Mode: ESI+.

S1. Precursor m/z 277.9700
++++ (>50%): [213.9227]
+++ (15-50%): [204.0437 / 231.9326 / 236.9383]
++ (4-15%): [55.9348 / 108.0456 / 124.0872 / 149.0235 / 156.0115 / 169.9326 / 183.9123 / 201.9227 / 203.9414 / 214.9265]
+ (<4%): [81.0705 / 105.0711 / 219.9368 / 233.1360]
Reads as inorganic or metal-containing ion. Confidence 0.80. RT 235 s.

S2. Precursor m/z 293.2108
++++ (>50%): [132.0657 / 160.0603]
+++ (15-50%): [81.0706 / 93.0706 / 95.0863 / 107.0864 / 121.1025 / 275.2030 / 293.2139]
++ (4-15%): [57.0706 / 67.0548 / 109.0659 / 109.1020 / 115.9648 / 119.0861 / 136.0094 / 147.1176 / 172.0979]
The ion is C18H29O3+. RT 280 s.

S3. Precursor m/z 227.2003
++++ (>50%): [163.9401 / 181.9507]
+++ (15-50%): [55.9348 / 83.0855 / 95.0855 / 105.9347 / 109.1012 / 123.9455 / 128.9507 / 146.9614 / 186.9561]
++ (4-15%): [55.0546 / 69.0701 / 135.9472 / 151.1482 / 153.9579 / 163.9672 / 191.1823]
C14H27O2+; most likely C14H26O2 as [M+H]+. No structure assigned. Some main peaks are unassigned, so the spectrum may be mixed. RT 287 s.

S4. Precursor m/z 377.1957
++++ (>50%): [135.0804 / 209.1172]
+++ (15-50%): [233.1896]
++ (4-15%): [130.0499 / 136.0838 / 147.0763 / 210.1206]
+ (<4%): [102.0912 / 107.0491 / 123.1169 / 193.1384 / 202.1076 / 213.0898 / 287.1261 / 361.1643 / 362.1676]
[M+H]+ of C21H28O6, probably Bisphenol A bis(2,3-dihydroxypropyl) ether, CC(C)(c1ccc(OCC(O)CO)cc1)c1ccc(OCC(O)CO)cc1. Likely class: Benzene and substituted derivatives. Confidence 0.84. RT 201 s.
Ranked candidates for C21H28O6 [M+H]+: Bisphenol A bis(2,3-dihydroxypropyl) ether, CC(C)(c1ccc(OCC(O)CO)cc1)c1ccc(OCC(O)CO)cc1, p=84%; none of these, p=16%
Peak formulas, by exact mass: 135.0804: C9H11O+; 209.1172: C12H17O3+; 233.1896: C16H25O+

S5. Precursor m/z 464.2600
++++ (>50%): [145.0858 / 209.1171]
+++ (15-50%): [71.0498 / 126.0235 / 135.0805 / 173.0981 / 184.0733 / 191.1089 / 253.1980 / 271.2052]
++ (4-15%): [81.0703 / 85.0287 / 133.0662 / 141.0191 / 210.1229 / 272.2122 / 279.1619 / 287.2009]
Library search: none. Formula: undetermined. Fragments with one fitting formula: 141.0191 C6H5O4+, 85.0287 C4H5O2+, 71.0498 C4H7O+. RT 268 s.

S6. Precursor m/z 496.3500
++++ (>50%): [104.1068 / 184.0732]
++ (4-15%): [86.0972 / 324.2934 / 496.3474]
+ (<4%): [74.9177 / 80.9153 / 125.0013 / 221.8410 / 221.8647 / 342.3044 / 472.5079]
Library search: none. Formula: undetermined. Fragments with one fitting formula: 104.1068 C5H14NO+, 86.0972 C5H12N+. Commonly read as 104.1068 (choline), though other structures fit. RT 276 s.

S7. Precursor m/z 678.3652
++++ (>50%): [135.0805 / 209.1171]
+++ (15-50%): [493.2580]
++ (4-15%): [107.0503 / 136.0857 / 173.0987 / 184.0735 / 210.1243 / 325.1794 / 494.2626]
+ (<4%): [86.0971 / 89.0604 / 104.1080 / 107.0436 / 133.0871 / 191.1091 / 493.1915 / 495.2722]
Tentatively CC(C)(c1ccc(OCC(O)CO)cc1)c1ccc(OCC(O)COc2ccc(C(C)(C)c3ccc(OCC(O)CO)cc3)cc2)cc1 (C39H48O9, [M+NH4]+). Likely class: Benzene and substituted derivatives. Confidence 0.56. RT 291 s.
Ranked candidates for C39H48O9 [M+NH4]+: CC(C)(c1ccc(OCC(O)CO)cc1)c1ccc(OCC(O)COc2ccc(C(C)(C)c3ccc(OCC(O)CO)cc3)cc2)cc1, p=56%; COC(O)COc1ccc(C(C)(C)c2ccc(OCC(O)COc3ccc(C(C)(C)c4ccc(OCC(O)OC)cc4)cc3)cc2)cc1, p=9%; none of these, p=35%
Peak formulas, by exact mass: 135.0805: C9H11O+; 209.1171: C12H17O3+; 325.1794: C21H25O3+; 493.2580: C30H37O6+

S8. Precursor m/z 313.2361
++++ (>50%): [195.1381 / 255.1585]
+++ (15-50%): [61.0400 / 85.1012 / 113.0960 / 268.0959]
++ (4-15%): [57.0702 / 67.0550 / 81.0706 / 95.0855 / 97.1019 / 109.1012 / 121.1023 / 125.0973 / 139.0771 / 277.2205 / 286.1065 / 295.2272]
Tentative composition C18H33O4+. A better scan would help confirm this. Confidence 0.80. RT 244 s.
Peak formulas, by exact mass: 57.0702: C4H9+; 67.0550: C5H7+; 81.0706: C6H9+; 85.1012: C6H13+; 95.0855: C7H11+; 97.1019: C7H13+; 109.1012: C8H13+; 113.0960: C7H13O+; 195.1381: C12H19O2+; 255.1585: C14H23O4+ loss of C4H10; 295.2272: C18H31O3+ loss of H2O

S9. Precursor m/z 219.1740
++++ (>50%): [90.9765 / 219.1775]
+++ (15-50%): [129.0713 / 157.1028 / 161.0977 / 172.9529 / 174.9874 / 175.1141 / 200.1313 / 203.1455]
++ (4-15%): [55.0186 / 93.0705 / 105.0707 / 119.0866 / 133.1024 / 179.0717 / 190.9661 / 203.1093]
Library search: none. Formula: undetermined. Fragments with one fitting formula: 105.0707 C8H9+, 93.0705 C7H9+, 55.0186 C3H3O+. RT 214 s.

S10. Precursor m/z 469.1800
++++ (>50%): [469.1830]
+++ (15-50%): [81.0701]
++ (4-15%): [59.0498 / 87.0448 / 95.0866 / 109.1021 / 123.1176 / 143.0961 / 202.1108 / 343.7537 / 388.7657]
C24H30NaO8+; most likely C24H30O8 as [M+Na]+. No structure assigned. Another ion of the same compound would help confirm this. Confidence 0.73. RT 259 s.
Peak formulas, by exact mass: 59.0498: C3H7O+; 81.0701: C6H9+; 87.0448: C4H7O2+; 109.1021: C8H13+; 123.1176: C9H15+; 469.1830: C24H30NaO8+ (precursor)

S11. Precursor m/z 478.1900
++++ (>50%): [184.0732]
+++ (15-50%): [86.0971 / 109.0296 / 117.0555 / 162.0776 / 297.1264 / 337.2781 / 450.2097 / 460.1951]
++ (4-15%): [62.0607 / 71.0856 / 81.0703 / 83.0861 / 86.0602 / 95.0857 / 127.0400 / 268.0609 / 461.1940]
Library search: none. Formula: undetermined. Fragments with one fitting formula: 117.0555 C5H9O3+, 95.0857 C7H11+, 86.0971 C5H12N+, 86.0602 C4H8NO+, 83.0861 C6H11+, 81.0703 C6H9+, 71.0856 C5H11+, 62.0607 C2H8NO+. RT 269 s.

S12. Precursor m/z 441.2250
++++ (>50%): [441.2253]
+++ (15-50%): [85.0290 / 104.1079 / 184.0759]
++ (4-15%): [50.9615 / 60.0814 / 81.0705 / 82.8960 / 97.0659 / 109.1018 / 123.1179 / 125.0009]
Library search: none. Formula: undetermined. Fragments with one fitting formula: 109.1018 C8H13+, 104.1079 C5H14NO+, 85.0290 C4H5O2+, 81.0705 C6H9+, 60.0814 C3H10N+. Commonly read as 104.1079 (choline), 85.0290 (the acylcarnitine marker), though other structures fit. RT 262 s.

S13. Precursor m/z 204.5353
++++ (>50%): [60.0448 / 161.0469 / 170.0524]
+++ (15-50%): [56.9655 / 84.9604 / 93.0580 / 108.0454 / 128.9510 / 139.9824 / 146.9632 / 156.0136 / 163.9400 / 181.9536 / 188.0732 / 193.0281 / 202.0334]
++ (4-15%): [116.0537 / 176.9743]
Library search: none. Formula: undetermined. RT 179 s.

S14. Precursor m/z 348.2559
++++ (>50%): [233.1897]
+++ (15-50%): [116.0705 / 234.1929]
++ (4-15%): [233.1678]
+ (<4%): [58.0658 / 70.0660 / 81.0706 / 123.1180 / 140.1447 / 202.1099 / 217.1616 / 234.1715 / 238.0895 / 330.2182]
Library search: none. Tentative formulas, best first: C18H38NO3S+ 0.59. The first would be C18H37NO3S as [M+H]+. Under C18H38NO3S+: main product ions: 233.1897 C16H25O+, 116.0705 C5H10NO2+. RT 219 s.

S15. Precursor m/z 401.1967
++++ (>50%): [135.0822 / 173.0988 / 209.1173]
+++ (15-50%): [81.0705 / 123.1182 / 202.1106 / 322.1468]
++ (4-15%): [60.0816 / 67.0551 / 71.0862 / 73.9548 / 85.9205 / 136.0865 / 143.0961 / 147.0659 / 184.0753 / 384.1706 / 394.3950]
Tentative composition C23H29O6+. Some main peaks are unassigned, so the spectrum may be mixed. RT 235 s.

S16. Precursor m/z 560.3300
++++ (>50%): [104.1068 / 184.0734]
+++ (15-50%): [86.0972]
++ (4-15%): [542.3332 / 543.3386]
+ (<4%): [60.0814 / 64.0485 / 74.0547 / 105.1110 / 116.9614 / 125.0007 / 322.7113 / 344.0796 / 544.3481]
Tentative composition C26H52NNaO8P+. Another ion of the same compound would help confirm this. Confidence 0.79. RT 269 s.
Peak formulas, by exact mass: 86.0972: C5H12N+; 104.1068: C5H14NO+

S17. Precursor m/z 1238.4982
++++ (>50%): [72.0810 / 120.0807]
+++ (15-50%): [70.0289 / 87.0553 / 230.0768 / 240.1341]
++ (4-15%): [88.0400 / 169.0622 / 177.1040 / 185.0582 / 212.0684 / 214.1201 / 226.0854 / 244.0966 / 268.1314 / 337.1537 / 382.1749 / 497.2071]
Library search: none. Formula: undetermined. Fragments with one fitting formula: 120.0807 C8H10N+, 88.0400 C3H6NO2+, 87.0553 C3H7N2O+, 72.0810 C4H10N+, 70.0289 C3H4NO+. Commonly read as 120.0807 (phenylalanine immonium), though other structures fit. RT 171 s.

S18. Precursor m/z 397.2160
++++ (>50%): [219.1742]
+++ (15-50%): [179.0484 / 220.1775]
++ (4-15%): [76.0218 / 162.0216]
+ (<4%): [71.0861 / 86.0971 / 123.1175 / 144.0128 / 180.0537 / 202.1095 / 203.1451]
Tentative composition C20H33N2O4S+. Likely class: Carboxylic acids and derivatives. Confidence 0.58. RT 214 s.
Peak formulas, by exact mass: 76.0218: C2H6NS+; 162.0216: C5H8NO3S+; 219.1742: C15H23O+

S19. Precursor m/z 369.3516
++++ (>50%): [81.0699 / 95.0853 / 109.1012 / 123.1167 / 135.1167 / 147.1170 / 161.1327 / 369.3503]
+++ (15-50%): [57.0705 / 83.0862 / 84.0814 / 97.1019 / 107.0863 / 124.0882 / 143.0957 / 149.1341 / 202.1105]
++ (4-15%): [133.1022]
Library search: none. Formula: undetermined. Fragments with one fitting formula: 161.1327 C12H17+, 147.1170 C11H15+, 135.1167 C10H15+, 123.1167 C9H15+, 109.1012 C8H13+, 107.0863 C8H11+, 97.1019 C7H13+, 95.0853 C7H11+, 84.0814 C5H10N+, 83.0862 C6H11+, 81.0699 C6H9+, 57.0705 C4H9+. Commonly read as 84.0814 (lysine or pipecolate immonium), though other structures fit. RT 184 s.

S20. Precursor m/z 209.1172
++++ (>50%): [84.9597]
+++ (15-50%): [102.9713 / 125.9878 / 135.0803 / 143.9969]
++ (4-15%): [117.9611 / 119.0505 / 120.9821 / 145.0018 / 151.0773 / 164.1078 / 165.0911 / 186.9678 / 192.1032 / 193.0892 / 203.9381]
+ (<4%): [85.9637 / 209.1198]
Tentative composition C12H17O3+. Some main peaks are unassigned, so the spectrum may be mixed. RT 220 s.

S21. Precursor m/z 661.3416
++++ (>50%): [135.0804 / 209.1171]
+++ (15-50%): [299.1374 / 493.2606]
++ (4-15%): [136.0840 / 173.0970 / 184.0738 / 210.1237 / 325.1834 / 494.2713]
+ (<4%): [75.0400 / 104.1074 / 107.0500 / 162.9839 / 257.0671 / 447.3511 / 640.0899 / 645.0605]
Tentatively CC(C)(c1ccc(OCC(O)CO)cc1)c1ccc(OCC(O)COc2ccc(C(C)(C)c3ccc(OCC(O)CO)cc3)cc2)cc1 (C39H48O9, [M+H]+). Likely class: Benzene and substituted derivatives. Confidence 0.65. RT 292 s.
Ranked candidates for C39H48O9 [M+H]+: CC(C)(c1ccc(OCC(O)CO)cc1)c1ccc(OCC(O)COc2ccc(C(C)(C)c3ccc(OCC(O)CO)cc3)cc2)cc1, p=65%; COC(O)COc1ccc(C(C)(C)c2ccc(OCC(O)COc3ccc(C(C)(C)c4ccc(OCC(O)OC)cc4)cc3)cc2)cc1, p=11%; none of these, p=24%
Peak formulas, by exact mass: 135.0804: C9H11O+; 173.0970: C12H13O+; 184.0738: C9H12O4+•; 209.1171: C12H17O3+; 493.2606: C30H37O6+

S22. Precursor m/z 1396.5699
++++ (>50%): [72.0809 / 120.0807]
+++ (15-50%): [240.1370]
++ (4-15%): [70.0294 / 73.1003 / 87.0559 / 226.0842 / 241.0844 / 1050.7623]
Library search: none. Formula: undetermined. Fragments with one fitting formula: 120.0807 C8H10N+, 87.0559 C3H7N2O+, 73.1003 C5H13+, 72.0809 C4H10N+, 70.0294 C3H4NO+. Commonly read as 120.0807 (phenylalanine immonium), though other structures fit. RT 167 s.

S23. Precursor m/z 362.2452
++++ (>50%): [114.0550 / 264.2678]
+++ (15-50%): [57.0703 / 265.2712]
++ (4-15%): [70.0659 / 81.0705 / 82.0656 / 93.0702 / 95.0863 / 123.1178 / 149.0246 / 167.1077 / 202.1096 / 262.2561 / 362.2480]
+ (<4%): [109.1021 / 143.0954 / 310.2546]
Likely the lipid SPBP 18:1;O2 (C18H38NO5P, [M+H-H2O]+). Confidence 0.72. RT 290 s.
Peak formulas, by exact mass: 57.0703: C4H9+; 70.0659: C4H8N+; 81.0705: C6H9+; 82.0656: C5H8N+; 93.0702: C7H9+; 95.0863: C7H11+; 123.1178: C9H15+; 264.2678: C18H34N+ loss of H3PO4; 362.2480: C18H37NO4P+ (precursor)

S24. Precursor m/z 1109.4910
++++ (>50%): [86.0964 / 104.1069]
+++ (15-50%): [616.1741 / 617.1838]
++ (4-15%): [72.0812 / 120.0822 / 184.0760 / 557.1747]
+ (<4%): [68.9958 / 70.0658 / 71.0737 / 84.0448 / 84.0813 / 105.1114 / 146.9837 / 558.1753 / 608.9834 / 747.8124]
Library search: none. Formula: undetermined. Fragments with one fitting formula: 104.1069 C5H14NO+, 86.0964 C5H12N+. Commonly read as 104.1069 (choline), though other structures fit. RT 297 s.

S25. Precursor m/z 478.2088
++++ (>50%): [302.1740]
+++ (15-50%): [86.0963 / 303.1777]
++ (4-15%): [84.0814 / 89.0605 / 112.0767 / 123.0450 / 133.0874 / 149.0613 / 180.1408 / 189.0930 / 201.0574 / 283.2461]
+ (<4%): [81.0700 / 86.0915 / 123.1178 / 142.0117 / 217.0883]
C24H32NO9+; most likely C24H31NO9 as [M+H]+. No structure assigned. A better scan would help confirm this. Confidence 0.73. RT 198 s.
Peak formulas, by exact mass: 84.0814: C5H10N+; 86.0963: C5H12N+; 89.0605: C4H9O2+; 123.0450: C7H7O2+; 302.1740: C18H24NO3+

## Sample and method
Source: Homo sapiens
MS platform: Q Exactive
Preparation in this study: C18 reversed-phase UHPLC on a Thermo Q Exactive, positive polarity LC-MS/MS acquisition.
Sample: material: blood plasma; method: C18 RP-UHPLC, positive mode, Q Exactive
Dataset: ONR HumanStudy
Tags: Sleep
